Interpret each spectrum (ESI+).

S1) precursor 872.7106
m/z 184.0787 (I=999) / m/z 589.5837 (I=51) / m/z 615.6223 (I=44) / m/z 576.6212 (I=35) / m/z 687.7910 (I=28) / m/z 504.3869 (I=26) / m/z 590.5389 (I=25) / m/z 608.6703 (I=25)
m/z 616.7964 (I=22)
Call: The ion is C50H99NO8P+. Some main peaks are unassigned, so the spectrum may be mixed. Eluted at 25.4 min.

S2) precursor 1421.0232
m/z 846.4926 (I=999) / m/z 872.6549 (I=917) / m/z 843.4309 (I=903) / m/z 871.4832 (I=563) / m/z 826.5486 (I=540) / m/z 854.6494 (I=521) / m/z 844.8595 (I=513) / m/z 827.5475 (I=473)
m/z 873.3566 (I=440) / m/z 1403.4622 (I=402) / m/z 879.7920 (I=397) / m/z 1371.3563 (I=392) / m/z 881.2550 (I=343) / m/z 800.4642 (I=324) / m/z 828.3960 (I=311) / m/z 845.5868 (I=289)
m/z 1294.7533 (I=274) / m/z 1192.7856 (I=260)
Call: Best ion formula, uncertain: C77H148NO17P2+. A better scan would help confirm this. Some main peaks are unassigned, so the spectrum may be mixed. Eluted at 25.5 min.

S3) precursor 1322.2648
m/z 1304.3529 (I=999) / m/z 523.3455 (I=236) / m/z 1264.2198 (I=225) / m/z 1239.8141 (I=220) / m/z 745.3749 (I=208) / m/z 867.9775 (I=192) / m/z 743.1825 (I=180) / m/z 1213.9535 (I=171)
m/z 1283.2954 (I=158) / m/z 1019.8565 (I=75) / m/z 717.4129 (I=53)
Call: The ion is C84H166N2NaO6+. This ion alone may not settle the call. Eluted at 25.5 min.

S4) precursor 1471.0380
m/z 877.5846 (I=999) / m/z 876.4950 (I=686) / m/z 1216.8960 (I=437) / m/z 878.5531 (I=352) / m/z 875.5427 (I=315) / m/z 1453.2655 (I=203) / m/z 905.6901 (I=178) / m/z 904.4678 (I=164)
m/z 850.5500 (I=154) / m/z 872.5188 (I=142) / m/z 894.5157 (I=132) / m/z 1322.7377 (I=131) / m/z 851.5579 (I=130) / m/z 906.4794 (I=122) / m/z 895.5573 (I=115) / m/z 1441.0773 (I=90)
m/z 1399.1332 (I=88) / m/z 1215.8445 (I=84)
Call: Best ion formula, uncertain: C81H150NO17P2+. Some main peaks are unassigned, so the spectrum may be mixed. Eluted at 25.4 min.

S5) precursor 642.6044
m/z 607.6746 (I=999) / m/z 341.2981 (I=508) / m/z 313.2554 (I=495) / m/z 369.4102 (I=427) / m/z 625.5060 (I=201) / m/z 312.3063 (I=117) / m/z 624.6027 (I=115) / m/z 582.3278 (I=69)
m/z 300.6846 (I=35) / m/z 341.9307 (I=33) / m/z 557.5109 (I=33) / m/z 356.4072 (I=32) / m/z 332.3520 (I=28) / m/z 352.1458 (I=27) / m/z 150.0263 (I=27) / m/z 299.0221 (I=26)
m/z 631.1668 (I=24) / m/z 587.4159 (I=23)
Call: Best ion formula, uncertain: C39H80NO5+. Some main peaks are unassigned, so the spectrum may be mixed. Eluted at 25.2 min.

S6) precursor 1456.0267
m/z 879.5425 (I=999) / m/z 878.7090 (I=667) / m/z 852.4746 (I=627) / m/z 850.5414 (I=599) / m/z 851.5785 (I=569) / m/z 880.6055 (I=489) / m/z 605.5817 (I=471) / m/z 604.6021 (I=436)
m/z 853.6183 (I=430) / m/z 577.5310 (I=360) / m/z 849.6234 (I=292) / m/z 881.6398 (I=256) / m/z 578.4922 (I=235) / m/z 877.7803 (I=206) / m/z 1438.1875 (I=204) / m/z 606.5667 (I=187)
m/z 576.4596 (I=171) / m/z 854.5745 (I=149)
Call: Best ion formula, uncertain: C81H149O17P2+. This ion alone may not settle the call. Some main peaks are unassigned, so the spectrum may be mixed. Eluted at 25.7 min.

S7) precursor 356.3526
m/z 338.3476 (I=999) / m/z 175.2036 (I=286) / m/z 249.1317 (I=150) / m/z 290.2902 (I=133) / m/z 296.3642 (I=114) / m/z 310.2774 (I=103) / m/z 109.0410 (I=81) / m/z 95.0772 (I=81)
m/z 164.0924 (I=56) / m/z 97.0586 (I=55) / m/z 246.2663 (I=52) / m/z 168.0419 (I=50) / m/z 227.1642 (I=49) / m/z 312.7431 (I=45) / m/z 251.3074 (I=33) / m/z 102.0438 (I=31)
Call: Best ion formula, uncertain: C22H46NO2+. Some main peaks are unassigned, so the spectrum may be mixed. Eluted at 25.6 min.

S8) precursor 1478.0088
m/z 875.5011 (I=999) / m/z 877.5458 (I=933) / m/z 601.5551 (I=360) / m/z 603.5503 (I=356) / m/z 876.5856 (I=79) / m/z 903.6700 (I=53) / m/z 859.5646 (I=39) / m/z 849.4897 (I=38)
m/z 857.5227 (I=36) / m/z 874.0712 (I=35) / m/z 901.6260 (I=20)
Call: Best ion formula, uncertain: C81H148NaO17P2+. A better scan would help confirm this. Some main peaks are unassigned, so the spectrum may be mixed. Eluted at 25.7 min.

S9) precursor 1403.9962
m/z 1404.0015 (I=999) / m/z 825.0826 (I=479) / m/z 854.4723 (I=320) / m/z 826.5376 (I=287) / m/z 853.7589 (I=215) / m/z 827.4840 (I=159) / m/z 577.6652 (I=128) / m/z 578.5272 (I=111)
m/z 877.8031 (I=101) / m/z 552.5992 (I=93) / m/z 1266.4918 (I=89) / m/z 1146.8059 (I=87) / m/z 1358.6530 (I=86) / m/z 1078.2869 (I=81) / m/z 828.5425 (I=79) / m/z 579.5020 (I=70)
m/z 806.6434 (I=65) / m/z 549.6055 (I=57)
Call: Best ion formula, uncertain: C77H145O17P2+. This ion alone may not settle the call. Some main peaks are unassigned, so the spectrum may be mixed. Eluted at 25.6 min.

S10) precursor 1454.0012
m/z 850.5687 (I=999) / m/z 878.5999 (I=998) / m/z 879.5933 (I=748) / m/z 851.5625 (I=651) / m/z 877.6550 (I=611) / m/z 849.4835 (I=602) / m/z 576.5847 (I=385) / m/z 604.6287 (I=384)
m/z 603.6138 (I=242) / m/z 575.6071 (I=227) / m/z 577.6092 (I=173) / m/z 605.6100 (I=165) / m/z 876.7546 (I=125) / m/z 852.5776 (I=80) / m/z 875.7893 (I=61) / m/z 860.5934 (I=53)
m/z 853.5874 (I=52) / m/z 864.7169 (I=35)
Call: Best ion formula, uncertain: C79H146NaO17P2+. The selected precursor is its M+2 isotope peak. Eluted at 25.6 min.

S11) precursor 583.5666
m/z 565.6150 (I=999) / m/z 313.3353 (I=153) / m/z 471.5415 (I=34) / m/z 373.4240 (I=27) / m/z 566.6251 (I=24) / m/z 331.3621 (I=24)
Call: The ion is C37H75O4+. A better scan would help confirm this. Some main peaks are unassigned, so the spectrum may be mixed. Eluted at 25.2 min.

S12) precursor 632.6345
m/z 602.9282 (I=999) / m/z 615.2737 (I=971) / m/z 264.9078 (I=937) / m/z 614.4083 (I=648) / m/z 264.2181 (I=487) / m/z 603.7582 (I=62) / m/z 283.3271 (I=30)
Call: The ion is C42H82NO2+. A better scan would help confirm this. Some main peaks are unassigned, so the spectrum may be mixed. Eluted at 25.4 min.

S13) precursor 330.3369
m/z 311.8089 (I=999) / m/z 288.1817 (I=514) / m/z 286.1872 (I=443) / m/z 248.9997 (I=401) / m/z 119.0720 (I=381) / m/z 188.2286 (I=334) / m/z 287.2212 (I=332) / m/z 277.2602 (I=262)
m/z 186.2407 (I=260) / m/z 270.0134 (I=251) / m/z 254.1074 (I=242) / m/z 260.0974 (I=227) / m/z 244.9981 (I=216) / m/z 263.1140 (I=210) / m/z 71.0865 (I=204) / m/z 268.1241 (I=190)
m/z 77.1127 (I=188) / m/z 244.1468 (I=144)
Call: Best ion formula, uncertain: C20H44NO2+. Some main peaks are unassigned, so the spectrum may be mixed. Eluted at 25.4 min.

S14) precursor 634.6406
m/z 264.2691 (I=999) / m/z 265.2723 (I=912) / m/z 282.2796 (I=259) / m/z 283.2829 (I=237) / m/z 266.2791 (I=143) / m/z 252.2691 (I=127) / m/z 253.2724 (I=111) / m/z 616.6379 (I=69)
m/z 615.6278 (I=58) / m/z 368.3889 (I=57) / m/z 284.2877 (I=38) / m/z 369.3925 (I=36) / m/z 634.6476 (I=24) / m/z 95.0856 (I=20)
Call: Reads as inorganic or metal-containing ion. A better scan would help confirm this. Eluted at 25.5 min.

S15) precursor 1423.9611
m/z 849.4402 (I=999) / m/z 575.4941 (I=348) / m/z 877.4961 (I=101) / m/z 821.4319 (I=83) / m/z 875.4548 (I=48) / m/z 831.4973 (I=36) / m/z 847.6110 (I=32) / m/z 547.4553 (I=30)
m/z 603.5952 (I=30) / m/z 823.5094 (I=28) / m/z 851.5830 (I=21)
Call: Best ion formula, uncertain: C77H142NaO17P2+. A better scan would help confirm this. Some main peaks are unassigned, so the spectrum may be mixed. Eluted at 25.3 min.

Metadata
Source: Homo sapiens
Acquired on: LTQ Orbitrap Velos
Sample metadata: treatment: viral protein NSP8 plasmid; strain: HEK293T; time: 48 h; material: cells
Project: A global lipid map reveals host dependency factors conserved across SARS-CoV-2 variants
